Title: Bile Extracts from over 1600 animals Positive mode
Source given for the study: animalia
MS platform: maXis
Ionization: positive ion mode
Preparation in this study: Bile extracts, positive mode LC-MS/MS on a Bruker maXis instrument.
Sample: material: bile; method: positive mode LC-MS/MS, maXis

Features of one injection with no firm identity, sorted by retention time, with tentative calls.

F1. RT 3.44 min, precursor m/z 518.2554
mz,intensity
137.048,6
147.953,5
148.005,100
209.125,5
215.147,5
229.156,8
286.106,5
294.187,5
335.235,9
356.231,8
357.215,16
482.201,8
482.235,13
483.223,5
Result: Ion formula probably C26H41NNaO6S+. Likely class: Steroids and steroid derivatives.
Fragment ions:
148.005: C2H7NNaO3S+
215.147: C12H23OS+
229.156: C14H22NaO+
286.106: C14H17NNaO4+
335.235: C22H32NaO+

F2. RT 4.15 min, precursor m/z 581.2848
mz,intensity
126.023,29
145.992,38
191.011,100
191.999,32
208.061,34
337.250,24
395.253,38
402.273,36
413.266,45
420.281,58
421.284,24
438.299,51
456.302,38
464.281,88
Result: Unassigned.

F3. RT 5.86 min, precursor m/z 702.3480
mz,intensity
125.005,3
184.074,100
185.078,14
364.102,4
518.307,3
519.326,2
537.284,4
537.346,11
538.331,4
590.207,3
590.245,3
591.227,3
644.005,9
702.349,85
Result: No confident match or formula.

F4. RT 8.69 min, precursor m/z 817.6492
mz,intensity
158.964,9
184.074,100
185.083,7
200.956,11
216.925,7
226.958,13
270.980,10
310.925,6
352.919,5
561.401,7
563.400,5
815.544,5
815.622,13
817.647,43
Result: Ion formula probably C47H91N2NaO5P+. Another ion of the same compound would help confirm this.
Fragment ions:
563.400: C30H57N2NaO4P+

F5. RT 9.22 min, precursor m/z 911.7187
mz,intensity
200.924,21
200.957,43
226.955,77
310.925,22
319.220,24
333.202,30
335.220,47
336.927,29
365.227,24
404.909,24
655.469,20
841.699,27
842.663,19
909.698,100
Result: Ion formula probably C55H98NaO8+. What was isolated is the M+2 isotope of that ion.

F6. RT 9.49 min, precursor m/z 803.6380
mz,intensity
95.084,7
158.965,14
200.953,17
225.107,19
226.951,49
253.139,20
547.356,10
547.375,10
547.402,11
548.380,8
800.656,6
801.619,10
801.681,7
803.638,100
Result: No annotation.
